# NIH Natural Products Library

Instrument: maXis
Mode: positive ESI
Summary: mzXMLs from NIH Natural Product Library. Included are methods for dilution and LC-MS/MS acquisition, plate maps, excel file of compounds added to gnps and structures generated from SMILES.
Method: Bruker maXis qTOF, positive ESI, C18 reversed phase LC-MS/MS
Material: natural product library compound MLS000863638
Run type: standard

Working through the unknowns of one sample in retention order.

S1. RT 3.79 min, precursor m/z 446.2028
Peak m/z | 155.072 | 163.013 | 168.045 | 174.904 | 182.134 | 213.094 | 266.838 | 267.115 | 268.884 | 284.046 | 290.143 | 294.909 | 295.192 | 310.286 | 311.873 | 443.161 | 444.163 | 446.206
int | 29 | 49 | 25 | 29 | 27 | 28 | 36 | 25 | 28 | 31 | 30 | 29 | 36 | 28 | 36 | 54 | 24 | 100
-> Ion formula probably C24H29N3NaO4+. Another ion of the same compound would help confirm this.

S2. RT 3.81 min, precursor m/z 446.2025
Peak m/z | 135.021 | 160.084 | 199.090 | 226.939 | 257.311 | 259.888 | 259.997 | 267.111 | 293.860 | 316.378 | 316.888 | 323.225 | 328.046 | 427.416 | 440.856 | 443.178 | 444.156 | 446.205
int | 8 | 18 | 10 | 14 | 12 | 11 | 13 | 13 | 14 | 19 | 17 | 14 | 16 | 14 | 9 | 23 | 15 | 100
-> Ion formula probably C24H29N3NaO4+. Another ion of the same compound would help confirm this.

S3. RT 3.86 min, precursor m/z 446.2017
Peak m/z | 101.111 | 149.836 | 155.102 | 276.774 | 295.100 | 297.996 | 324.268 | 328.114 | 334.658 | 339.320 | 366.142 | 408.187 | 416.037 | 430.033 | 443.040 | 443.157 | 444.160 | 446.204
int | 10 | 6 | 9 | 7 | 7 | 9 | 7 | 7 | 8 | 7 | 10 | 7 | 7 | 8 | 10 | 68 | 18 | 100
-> Ion formula probably C24H29N3NaO4+. Another ion of the same compound would help confirm this.

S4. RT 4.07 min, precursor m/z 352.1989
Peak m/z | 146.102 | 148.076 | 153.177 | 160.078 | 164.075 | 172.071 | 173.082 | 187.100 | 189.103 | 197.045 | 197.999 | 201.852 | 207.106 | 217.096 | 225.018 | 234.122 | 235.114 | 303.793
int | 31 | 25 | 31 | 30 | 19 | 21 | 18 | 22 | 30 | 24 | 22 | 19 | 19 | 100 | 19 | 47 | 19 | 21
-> Tentatively CC(C)c1ccc(NC(=O)N2CC3CC(C2)c2cccc(=O)n2C3)cc1 or a related isomer (C21H25N3O2, [M+H]+). Estimated probability 0.51.
Chance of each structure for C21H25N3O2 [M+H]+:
  CC(C)c1ccc(NC(=O)N2CC3CC(C2)c2cccc(=O)n2C3)cc1 36%
  none of these 64%
Peak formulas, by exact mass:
  m/z 148.076 C9H10NO+
  m/z 160.078 C10H10NO+ (C11H16N2O lost)
  m/z 189.103 C11H13N2O+ (C10H13NO lost)
  m/z 217.096 C12H13N2O2+ (C9H13N lost)
  m/z 234.122 C12H16N3O2+ (C9H10 lost)
  m/z 235.114 C17H15O+ (C4H11N3O lost)

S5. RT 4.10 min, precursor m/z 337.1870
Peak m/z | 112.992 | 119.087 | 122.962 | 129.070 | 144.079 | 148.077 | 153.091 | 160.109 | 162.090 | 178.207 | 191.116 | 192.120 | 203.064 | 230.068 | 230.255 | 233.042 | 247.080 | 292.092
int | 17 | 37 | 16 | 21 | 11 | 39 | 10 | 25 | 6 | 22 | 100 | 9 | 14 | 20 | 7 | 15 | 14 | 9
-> Ion formula probably C21H25N2O2+. Some main peaks are unassigned, so the spectrum may be mixed.

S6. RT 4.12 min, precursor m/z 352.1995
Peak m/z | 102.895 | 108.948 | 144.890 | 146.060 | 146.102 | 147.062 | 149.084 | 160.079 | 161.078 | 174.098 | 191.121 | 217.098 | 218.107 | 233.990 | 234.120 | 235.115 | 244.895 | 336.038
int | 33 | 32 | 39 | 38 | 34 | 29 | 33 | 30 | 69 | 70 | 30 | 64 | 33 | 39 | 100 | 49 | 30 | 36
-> Ion formula probably C21H26N3O2+. Some main peaks are unassigned, so the spectrum may be mixed.

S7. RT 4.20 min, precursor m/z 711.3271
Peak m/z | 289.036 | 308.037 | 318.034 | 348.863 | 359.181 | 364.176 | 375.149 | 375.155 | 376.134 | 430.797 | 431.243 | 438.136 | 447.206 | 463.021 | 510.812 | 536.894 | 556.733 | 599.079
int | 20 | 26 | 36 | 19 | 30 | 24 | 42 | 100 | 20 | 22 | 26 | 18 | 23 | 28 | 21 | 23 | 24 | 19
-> Not annotated.

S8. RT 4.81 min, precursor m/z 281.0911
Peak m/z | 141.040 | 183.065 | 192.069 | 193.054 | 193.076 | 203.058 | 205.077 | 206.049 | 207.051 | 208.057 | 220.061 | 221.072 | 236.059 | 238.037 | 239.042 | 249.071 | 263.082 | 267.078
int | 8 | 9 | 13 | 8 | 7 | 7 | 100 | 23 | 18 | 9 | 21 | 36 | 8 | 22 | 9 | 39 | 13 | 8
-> Ion formula probably C16H13N2O3+. Estimated probability 0.57.
Peak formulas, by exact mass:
  m/z 193.076 C13H9N2+ (C3H4O3 lost)
  m/z 205.077 C14H9N2+ (C2H4O3 lost)
  m/z 221.072 C14H9N2O+ (C2H4O2 lost)
  m/z 263.082 C16H11N2O2+ (H2O lost)
  m/z 267.078 C15H11N2O3+ (CH2 lost)

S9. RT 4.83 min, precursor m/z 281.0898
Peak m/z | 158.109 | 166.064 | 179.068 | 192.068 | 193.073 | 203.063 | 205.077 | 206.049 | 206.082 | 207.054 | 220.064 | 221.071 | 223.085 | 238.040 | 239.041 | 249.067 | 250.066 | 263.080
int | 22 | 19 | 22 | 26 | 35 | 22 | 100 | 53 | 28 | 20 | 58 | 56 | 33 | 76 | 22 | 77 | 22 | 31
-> Tentative formulas, best first: C16H13N2O3+, score 0.29. Mass differences fit H2O to 263.080, CH4O to 249.067, C2H4O2 to 221.071.

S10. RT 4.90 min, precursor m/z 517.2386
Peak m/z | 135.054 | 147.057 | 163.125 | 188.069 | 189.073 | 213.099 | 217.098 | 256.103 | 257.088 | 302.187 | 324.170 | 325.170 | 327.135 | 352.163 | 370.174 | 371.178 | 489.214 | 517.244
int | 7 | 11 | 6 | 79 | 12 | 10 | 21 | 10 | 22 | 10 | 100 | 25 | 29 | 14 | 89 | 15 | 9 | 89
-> Likely CCC(C)C(NC(=O)N1c2ccccc2NC(=O)C1C(C)C)C(=O)NC(Cc1ccccc1)C(=O)O or a close isomer (C27H34N4O5, [M+Na]+). Likely class: Carboxylic acids and derivatives. Estimated probability 0.75.
Chance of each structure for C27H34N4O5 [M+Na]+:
  CCC(C)C(NC(=O)N1c2ccccc2NC(=O)C1C(C)C)C(=O)NC(Cc1ccccc1)C(=O)O 10%
  CC(C)CC(NC(=O)N1c2ccccc2NC(=O)C1C(C)C)C(=O)NC(Cc1ccccc1)C(=O)O 7%
  none of these 83%
Peak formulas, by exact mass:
  m/z 147.057 C8H7N2O+
  m/z 163.125 C10H15N2+
  m/z 489.214 C25H30N4NaO5+ (C2H4 lost)
  m/z 517.244 C27H34N4NaO5+ (precursor)

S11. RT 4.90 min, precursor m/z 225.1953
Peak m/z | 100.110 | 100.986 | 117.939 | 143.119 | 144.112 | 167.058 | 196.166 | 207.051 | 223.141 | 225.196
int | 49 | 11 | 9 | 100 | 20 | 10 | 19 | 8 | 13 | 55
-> The ion is C13H25N2O+. This scan alone may not settle the call.

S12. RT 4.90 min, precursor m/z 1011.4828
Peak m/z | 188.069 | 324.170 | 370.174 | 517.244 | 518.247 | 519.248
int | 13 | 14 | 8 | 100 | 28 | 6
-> Ion formula probably C54H68N8NaO10+. Likely class: Carboxylic acids and derivatives. Estimated probability 0.77.
Chance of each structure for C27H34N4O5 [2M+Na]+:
  CC(C)CC(NC(=O)N1c2ccccc2NC(=O)C1C(C)C)C(=O)NC(Cc1ccccc1)C(=O)O 12%
  CCC(C)C(NC(=O)N1c2ccccc2NC(=O)C1C(C)C)C(=O)NC(Cc1ccccc1)C(=O)O 11%
  none of these 77%

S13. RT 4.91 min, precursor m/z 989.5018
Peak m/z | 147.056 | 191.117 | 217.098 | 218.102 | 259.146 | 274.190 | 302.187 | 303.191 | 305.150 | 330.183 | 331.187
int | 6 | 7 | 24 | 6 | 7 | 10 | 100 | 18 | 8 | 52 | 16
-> Ion formula probably C54H69N8O10+. Another ion of the same compound would help confirm this. Estimated probability 0.73.
Peak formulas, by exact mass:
  m/z 147.056 C8H7N2O+
  m/z 217.098 C12H13N2O2+
  m/z 302.187 C17H24N3O2+

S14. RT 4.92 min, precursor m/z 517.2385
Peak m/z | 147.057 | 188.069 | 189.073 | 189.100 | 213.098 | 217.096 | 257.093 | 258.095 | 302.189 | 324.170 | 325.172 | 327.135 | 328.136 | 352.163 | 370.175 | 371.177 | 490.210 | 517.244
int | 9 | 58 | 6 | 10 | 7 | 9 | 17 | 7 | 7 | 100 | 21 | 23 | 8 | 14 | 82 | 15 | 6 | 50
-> Likely CCC(C)C(NC(=O)N1c2ccccc2NC(=O)C1C(C)C)C(=O)NC(Cc1ccccc1)C(=O)O or a close isomer (C27H34N4O5, [M+Na]+). Likely class: Carboxylic acids and derivatives. Estimated probability 0.75.
Chance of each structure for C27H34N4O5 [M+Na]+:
  CCC(C)C(NC(=O)N1c2ccccc2NC(=O)C1C(C)C)C(=O)NC(Cc1ccccc1)C(=O)O 10%
  CC(C)CC(NC(=O)N1c2ccccc2NC(=O)C1C(C)C)C(=O)NC(Cc1ccccc1)C(=O)O 7%
  none of these 83%
Peak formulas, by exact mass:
  m/z 147.057 C8H7N2O+
  m/z 517.244 C27H34N4NaO5+ (precursor)

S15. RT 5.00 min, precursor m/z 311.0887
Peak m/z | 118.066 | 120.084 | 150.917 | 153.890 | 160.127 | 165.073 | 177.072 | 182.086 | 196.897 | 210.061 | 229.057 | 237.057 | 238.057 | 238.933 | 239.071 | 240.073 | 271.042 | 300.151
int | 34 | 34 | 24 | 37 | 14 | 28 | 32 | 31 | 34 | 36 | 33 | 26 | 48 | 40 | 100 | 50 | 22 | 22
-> The ion is C18H15O5+. This scan alone may not settle the call. Some main peaks are unassigned, so the spectrum may be mixed.

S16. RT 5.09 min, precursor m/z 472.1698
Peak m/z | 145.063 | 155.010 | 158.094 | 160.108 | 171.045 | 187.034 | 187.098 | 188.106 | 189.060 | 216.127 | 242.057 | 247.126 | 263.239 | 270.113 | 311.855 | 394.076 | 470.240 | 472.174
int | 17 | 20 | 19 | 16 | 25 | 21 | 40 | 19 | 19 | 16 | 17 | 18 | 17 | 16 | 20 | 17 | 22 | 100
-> Likely Cc1c(C)c2ccc(OCC(=O)N3CCC(C(=O)O)(c4ccccc4)CC3)c(C)c2oc1=O or a close isomer (C26H27NO6, [M+Na]+). Likely class: Piperidines. Another ion of the same compound would help confirm this. Estimated probability 0.71.
Peak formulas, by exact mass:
  m/z 145.063 C8H10NaO+
  m/z 158.094 C9H13NNa+
  m/z 171.045 C11H7O2+
  m/z 187.098 C9H15O4+
  m/z 242.057 C15H9NNaO+
  m/z 472.174 C26H27NNaO6+ (precursor)

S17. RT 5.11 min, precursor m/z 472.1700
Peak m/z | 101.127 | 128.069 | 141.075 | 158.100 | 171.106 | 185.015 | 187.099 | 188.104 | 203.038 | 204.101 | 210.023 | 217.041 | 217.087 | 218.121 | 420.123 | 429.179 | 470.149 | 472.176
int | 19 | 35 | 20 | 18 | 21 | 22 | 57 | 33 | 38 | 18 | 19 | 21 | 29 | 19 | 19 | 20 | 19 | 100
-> Likely Cc1c(C)c2ccc(OCC(=O)N3CCC(C(=O)O)(c4ccccc4)CC3)c(C)c2oc1=O or a close isomer (C26H27NO6, [M+Na]+). Likely class: Piperidines. Another ion of the same compound would help confirm this. Estimated probability 0.73.
Peak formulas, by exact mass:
  m/z 128.069 C4H11NNaO2+
  m/z 187.099 C9H15O4+
  m/z 188.104 C10H15NNaO+
  m/z 472.176 C26H27NNaO6+ (precursor)

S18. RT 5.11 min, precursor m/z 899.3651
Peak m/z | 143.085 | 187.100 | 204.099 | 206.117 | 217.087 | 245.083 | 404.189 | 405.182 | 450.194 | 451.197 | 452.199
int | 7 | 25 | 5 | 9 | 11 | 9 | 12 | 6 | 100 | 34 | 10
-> Ion formula probably C52H55N2O12+. Another ion of the same compound would help confirm this. Estimated probability 0.52.
Peak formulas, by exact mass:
  m/z 143.085 C11H11+
  m/z 206.117 C12H16NO2+
  m/z 217.087 C13H13O3+
  m/z 245.083 C14H13O4+

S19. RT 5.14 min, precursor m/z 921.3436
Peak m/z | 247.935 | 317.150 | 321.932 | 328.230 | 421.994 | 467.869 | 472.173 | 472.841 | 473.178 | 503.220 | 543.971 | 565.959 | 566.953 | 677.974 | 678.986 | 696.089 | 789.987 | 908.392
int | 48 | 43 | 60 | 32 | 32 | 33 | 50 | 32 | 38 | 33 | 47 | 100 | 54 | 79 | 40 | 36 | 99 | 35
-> Ion formula probably C52H54N2NaO12+. Another ion of the same compound would help confirm this. Some main peaks are unassigned, so the spectrum may be mixed.

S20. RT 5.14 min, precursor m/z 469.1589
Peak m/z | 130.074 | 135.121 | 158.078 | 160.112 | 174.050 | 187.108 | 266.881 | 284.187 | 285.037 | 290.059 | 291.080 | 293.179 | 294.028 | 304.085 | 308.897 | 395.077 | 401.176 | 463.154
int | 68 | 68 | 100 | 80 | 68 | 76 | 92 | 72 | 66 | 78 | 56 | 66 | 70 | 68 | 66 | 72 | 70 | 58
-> Ion formula probably C27H26NaO6+. Another ion of the same compound would help confirm this. Some main peaks are unassigned, so the spectrum may be mixed.

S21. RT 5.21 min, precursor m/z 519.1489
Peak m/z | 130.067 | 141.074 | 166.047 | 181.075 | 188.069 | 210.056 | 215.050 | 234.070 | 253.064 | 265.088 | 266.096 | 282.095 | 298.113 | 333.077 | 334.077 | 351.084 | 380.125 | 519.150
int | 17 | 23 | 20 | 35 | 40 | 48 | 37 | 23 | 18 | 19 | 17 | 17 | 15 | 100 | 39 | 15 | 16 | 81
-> Tentatively EiM07-19711, CC(Oc1ccc2c(-c3ccccc3)cc(=O)oc2c1)C(=O)NC(Cc1c[nH]c2ccccc12)C(=O)O or a related isomer (C29H24N2O6, [M+Na]+). Another ion of the same compound would help confirm this. Estimated probability 0.63.
Peak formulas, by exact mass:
  m/z 130.067 C9H8N+
  m/z 166.047 C6H9NNaO3+
  m/z 210.056 C13H8NO2+
  m/z 265.088 C17H13O3+
  m/z 519.150 C29H24N2NaO6+ (precursor)

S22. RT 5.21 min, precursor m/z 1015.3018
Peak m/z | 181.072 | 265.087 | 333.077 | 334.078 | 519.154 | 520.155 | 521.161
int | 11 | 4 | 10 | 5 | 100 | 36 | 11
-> Tentatively EiM07-19711, CC(Oc1ccc2c(-c3ccccc3)cc(=O)oc2c1)C(=O)NC(Cc1c[nH]c2ccccc12)C(=O)O or a related isomer (C29H24N2O6, [2M+Na]+). Another ion of the same compound would help confirm this. Estimated probability 0.56.

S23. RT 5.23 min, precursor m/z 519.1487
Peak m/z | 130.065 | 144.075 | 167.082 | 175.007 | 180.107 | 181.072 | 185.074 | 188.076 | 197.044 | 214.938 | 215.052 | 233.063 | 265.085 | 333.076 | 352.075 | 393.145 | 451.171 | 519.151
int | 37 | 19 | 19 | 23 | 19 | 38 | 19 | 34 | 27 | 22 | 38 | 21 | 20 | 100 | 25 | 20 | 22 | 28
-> Tentatively EiM07-19711, CC(Oc1ccc2c(-c3ccccc3)cc(=O)oc2c1)C(=O)NC(Cc1c[nH]c2ccccc12)C(=O)O or a related isomer (C29H24N2O6, [M+Na]+). Another ion of the same compound would help confirm this. Estimated probability 0.59.
Peak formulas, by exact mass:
  m/z 130.065 C9H8N+
  m/z 181.072 C6H13O6+
  m/z 451.171 C28H23N2O4+ (CHNaO2 lost)
  m/z 519.151 C29H24N2NaO6+ (precursor)

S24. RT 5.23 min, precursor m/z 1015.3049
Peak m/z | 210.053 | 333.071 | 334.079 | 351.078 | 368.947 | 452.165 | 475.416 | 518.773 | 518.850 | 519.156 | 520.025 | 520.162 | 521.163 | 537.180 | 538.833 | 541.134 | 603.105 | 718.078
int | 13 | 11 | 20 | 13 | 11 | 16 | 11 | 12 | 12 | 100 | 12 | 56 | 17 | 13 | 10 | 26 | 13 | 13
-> Ion formula probably C58H48N4NaO12+. Another ion of the same compound would help confirm this. Some main peaks are unassigned, so the spectrum may be mixed.

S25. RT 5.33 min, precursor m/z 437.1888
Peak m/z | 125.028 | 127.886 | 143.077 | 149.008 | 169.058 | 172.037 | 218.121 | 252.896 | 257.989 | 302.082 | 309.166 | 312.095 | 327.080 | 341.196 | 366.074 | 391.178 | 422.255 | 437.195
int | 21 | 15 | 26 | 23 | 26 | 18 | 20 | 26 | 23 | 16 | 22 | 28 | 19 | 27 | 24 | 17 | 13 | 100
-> Ion formula probably C24H30NaO6+. This scan alone may not settle the call.
